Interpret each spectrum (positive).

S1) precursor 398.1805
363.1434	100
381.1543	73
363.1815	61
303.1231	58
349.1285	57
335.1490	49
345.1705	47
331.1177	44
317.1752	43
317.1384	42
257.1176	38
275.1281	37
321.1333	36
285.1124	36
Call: Likely formula C19H24O8 ([M+NH4]+, ion C19H28NO8+). Observed at 6.5 min.
Peak formulas, by exact mass: 349.1285: C18H21O7+ (CH7NO lost) | 335.1490: C18H23O6+ (CH5NO2 lost) | 331.1177: C18H19O6+ (CH9NO2 lost) | 321.1333: C17H21O6+ (C2H7NO2 lost) | 317.1384: C18H21O5+ (CH7NO3 lost) | 303.1231: C17H19O5+ (C2H9NO3 lost) | 285.1124: C17H17O4+ | 275.1281: C16H19O4+ | 257.1176: C16H17O3+

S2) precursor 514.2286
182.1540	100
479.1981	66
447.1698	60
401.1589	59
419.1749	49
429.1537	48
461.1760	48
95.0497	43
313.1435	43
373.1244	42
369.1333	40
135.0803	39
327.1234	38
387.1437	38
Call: Ion formula C24H36NO11+; adduct and structure open. Observed at 6.5 min.

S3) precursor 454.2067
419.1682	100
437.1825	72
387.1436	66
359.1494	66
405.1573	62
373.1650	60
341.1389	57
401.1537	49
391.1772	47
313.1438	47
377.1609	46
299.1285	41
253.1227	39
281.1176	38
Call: Ion formula C22H32NO9+; adduct and structure open. Observed at 6.5 min.
Peak formulas, by exact mass: 437.1825: C22H29O9+ (NH3 lost) | 391.1772: C21H27O7+ (CH5NO2 lost) | 377.1609: C20H25O7+ (C2H7NO2 lost) | 373.1650: C21H25O6+ (CH7NO3 lost) | 359.1494: C20H23O6+ (C2H9NO3 lost) | 341.1389: C20H21O5+ | 313.1438: C19H21O4+

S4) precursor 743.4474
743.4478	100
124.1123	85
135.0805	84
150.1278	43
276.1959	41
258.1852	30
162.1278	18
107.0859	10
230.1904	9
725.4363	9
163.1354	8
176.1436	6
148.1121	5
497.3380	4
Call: By mass alone: 162.1278 C11H16N+, 150.1278 C10H16N+, 148.1121 C10H14N+, 135.0805 C9H11O+, 124.1123 C8H14N+, 107.0859 C8H11+. Observed at 6.5 min.

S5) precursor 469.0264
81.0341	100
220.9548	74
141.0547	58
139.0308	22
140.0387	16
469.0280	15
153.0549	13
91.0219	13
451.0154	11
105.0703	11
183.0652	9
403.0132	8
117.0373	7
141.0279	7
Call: By mass alone: 153.0549 C8H9O3+, 141.0547 C7H9O3+, 105.0703 C8H9+, 81.0341 C5H5O+. Observed at 6.5 min.

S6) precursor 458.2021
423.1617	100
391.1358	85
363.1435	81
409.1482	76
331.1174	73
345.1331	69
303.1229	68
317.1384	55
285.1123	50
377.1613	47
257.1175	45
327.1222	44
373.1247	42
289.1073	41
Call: Likely formula C21H28O10 ([M+NH4]+, ion C21H32NO10+). Observed at 6.5 min.

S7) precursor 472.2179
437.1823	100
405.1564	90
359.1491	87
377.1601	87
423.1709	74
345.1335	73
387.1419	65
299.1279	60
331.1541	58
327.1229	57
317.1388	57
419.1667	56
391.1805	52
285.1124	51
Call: Likely formula C22H30O10 ([M+NH4]+, ion C22H34NO10+). Observed at 6.5 min.

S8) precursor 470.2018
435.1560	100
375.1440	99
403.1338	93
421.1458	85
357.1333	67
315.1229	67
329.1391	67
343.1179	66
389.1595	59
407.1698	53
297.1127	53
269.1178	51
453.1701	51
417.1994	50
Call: Ion formula C22H32NO10+; adduct and structure open. Observed at 6.5 min.
Peak formulas, by exact mass: 417.1994: C19H31NO9+• | 375.1440: C20H23O7+ (C2H9NO3 lost) | 343.1179: C19H19O6+ | 329.1391: C19H21O5+

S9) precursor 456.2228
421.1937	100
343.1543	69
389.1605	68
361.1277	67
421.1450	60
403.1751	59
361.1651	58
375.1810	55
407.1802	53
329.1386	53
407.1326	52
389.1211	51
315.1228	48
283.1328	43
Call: Likely formula C22H30O9 ([M+NH4]+, ion C22H34NO9+). Observed at 6.6 min.

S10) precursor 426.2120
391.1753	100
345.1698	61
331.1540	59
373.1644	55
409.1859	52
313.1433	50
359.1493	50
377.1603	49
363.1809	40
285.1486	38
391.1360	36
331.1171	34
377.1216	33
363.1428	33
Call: Likely formula C21H28O8 ([M+NH4]+, ion C21H32NO8+). Observed at 6.6 min.

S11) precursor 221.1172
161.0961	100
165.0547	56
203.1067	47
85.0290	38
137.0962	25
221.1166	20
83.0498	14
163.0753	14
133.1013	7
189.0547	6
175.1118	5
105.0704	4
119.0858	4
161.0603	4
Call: Likely formula C13H16O3 ([M+H]+, ion C13H17O3+). Observed at 6.6 min.
Peak formulas, by exact mass: 221.1166: C13H17O3+ precursor | 203.1067: C13H15O2+ (H2O lost) | 175.1118: C12H15O+ (CH2O2 lost) | 165.0547: C9H9O3+ (C4H8 lost) | 163.0753: C10H11O2+ (C3H6O lost) | 161.0961: C11H13O+ (C2H4O2 lost) | 137.0962: C9H13O+ (C4H4O2 lost) | 133.1013: C10H13+ (C3H4O3 lost) | 85.0290: C4H5O2+ | 83.0498: C5H7O+

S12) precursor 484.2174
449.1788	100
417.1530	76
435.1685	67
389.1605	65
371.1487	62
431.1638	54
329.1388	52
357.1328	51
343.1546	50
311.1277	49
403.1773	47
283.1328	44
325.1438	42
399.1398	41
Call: Likely formula C23H30O10 ([M+NH4]+, ion C23H34NO10+). Observed at 6.6 min.

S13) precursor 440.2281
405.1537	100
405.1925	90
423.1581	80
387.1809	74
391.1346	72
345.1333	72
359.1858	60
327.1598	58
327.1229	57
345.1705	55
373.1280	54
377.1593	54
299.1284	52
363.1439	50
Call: Likely formula C22H30O8 ([M+NH4]+, ion C22H34NO8+). Observed at 6.7 min.
Peak formulas, by exact mass: 405.1925: C22H29O7+ (H2O + NH3 lost) | 387.1809: C22H27O6+ (2 H2O + NH3 lost) | 359.1858: C21H27O5+ (CH7NO3 lost) | 345.1705: C20H25O5+ (C2H9NO3 lost) | 345.1333: C19H21O6+ (C3H13NO2 lost) | 327.1598: C20H23O4+ | 327.1229: C19H19O5+

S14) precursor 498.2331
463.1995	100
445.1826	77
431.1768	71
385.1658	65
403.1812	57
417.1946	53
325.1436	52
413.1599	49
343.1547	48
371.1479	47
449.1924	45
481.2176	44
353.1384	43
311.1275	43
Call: Ion formula C24H36NO10+; adduct and structure open. This scan alone may not settle the call. Observed at 6.8 min.

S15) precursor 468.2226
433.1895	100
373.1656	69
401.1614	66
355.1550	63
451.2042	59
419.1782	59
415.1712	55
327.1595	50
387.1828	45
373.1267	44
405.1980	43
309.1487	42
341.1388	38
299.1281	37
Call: Likely formula C23H30O9 ([M+NH4]+, ion C23H34NO9+). Observed at 6.8 min.

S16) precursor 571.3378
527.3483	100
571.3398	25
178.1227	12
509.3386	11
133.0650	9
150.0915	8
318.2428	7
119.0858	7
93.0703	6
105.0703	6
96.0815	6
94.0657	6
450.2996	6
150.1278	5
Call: Likely formula C32H46N2O7 ([M+H]+, ion C32H47N2O7+). Observed at 6.8 min.
Peak formulas, by exact mass: 571.3398: C32H47N2O7+ precursor | 527.3483: C31H47N2O5+ (CO2 lost) | 509.3386: C31H45N2O4+ (CH2O3 lost) | 178.1227: C11H16NO+ | 150.1278: C10H16N+ | 150.0915: C9H12NO+ | 133.0650: C9H9O+ | 119.0858: C9H11+ | 105.0703: C8H9+ | 96.0815: C6H10N+ | 94.0657: C6H8N+ | 93.0703: C7H9+

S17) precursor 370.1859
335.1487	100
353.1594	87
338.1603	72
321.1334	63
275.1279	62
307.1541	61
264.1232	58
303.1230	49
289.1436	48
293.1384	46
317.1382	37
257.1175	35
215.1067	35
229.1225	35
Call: Ion formula C18H28NO7+; adduct and structure open. Observed at 6.8 min.
Peak formulas, by exact mass: 338.1603: C17H24NO6+ (CH4O lost) | 321.1334: C17H21O6+ (CH7NO lost) | 307.1541: C17H23O5+ (CH5NO2 lost) | 303.1230: C17H19O5+ (CH9NO2 lost) | 289.1436: C17H21O4+ (CH7NO3 lost) | 275.1279: C16H19O4+ (C2H9NO3 lost) | 264.1232: C14H18NO4+ | 257.1175: C16H17O3+ | 229.1225: C15H17O2+

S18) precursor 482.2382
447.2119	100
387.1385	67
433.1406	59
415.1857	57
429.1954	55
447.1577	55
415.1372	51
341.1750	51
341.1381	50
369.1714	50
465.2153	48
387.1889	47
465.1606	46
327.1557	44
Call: Ion formula C24H36NO9+; adduct and structure open. Observed at 6.8 min.

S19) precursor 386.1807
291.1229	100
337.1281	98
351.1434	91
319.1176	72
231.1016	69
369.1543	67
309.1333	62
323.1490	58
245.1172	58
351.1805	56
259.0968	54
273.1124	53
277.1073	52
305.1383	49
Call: Likely formula C18H24O8 ([M+NH4]+, ion C18H28NO8+). Observed at 6.9 min.

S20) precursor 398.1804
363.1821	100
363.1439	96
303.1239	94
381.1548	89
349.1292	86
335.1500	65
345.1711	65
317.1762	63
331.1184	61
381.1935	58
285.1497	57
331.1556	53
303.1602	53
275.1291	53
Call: Ion formula C19H28NO8+; adduct and structure open. Observed at 6.9 min.
Peak formulas, by exact mass: 381.1548: C19H25O8+ (NH3 lost) | 349.1292: C18H21O7+ (CH7NO lost) | 335.1500: C18H23O6+ (CH5NO2 lost) | 331.1184: C18H19O6+ (CH9NO2 lost) | 303.1602: C18H23O4+ (CH5NO4 lost) | 303.1239: C17H19O5+ (C2H9NO3 lost) | 285.1497: C18H21O3+ | 275.1291: C16H19O4+

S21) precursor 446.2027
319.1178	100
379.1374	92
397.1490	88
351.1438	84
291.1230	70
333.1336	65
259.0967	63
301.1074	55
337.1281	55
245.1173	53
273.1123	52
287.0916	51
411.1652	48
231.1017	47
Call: Likely formula C20H28O10 ([M+NH4]+, ion C20H32NO10+). Observed at 6.9 min.

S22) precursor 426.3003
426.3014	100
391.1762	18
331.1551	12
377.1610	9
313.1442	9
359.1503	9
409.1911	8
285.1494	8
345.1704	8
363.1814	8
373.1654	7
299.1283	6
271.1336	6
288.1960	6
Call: Tentative composition C27H40NO3+. This scan alone may not settle the call. Observed at 6.9 min.

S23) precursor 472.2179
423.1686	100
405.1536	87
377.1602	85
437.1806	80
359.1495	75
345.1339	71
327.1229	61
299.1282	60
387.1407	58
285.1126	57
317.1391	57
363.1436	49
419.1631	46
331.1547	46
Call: Likely formula C22H30O10 ([M+NH4]+, ion C22H34NO10+). Observed at 6.9 min.

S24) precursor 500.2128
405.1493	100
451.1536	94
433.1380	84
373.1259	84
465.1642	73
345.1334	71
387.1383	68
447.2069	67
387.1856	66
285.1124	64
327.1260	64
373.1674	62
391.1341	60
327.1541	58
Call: Ion formula C23H34NO11+; adduct and structure open. This scan alone may not settle the call. Observed at 7.0 min.

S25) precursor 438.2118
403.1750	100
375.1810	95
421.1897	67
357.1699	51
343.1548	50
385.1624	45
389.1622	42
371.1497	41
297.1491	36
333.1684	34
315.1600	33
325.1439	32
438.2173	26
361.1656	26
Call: Likely formula C22H28O8 ([M+NH4]+, ion C22H32NO8+). Observed at 7.0 min.
Peak formulas, by exact mass: 438.2173: C22H32NO8+ precursor | 375.1810: C21H27O6+ (CH5NO2 lost) | 371.1497: C21H23O6+ (CH9NO2 lost) | 361.1656: C20H25O6+ (C2H7NO2 lost) | 357.1699: C21H25O5+ (CH7NO3 lost) | 343.1548: C20H23O5+ (C2H9NO3 lost) | 325.1439: C20H21O4+ | 315.1600: C19H23O4+ | 297.1491: C19H21O3+

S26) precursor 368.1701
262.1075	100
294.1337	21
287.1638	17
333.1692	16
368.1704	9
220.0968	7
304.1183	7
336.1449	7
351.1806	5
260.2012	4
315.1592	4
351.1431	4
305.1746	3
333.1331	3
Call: Tentative composition C18H26NO7+. Observed at 7.0 min.
Peak formulas, by exact mass: 368.1704: C18H26NO7+ precursor | 336.1449: C17H22NO6+ (CH4O lost) | 304.1183: C16H18NO5+ (C2H8O2 lost) | 294.1337: C15H20NO5+ (C3H6O2 lost) | 262.1075: C14H16NO4+ | 220.0968: C12H14NO3+

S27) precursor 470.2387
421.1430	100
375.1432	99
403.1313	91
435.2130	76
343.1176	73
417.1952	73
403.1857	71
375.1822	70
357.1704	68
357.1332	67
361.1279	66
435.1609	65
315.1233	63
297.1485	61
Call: Ion formula C23H36NO9+; adduct and structure open. Observed at 7.1 min.

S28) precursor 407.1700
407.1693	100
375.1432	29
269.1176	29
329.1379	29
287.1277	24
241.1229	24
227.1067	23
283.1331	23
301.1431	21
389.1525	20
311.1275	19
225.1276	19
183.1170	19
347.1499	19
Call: Likely formula C21H26O8 ([M+H]+, ion C21H27O8+). Observed at 7.1 min.
Peak formulas, by exact mass: 407.1693: C21H27O8+ precursor | 347.1499: C19H23O6+ (C2H4O2 lost) | 283.1331: C18H19O3+ | 269.1176: C17H17O3+ | 241.1229: C16H17O2+ | 227.1067: C15H15O2+ | 225.1276: C16H17O+ | 183.1170: C14H15+

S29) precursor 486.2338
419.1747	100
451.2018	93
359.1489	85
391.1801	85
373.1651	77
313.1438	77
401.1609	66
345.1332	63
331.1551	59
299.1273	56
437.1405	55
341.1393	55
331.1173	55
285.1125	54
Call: Ion formula C23H36NO10+; adduct and structure open. Observed at 7.1 min.

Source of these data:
Source given for the study: environmental samples
Instrument: Q Exactive
Study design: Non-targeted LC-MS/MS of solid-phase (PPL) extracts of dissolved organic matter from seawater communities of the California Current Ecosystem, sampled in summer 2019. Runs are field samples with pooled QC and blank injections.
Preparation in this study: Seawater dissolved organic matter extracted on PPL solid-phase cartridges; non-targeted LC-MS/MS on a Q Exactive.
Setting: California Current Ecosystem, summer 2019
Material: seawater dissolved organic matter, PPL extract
Extract: PPL solid-phase extraction
Project: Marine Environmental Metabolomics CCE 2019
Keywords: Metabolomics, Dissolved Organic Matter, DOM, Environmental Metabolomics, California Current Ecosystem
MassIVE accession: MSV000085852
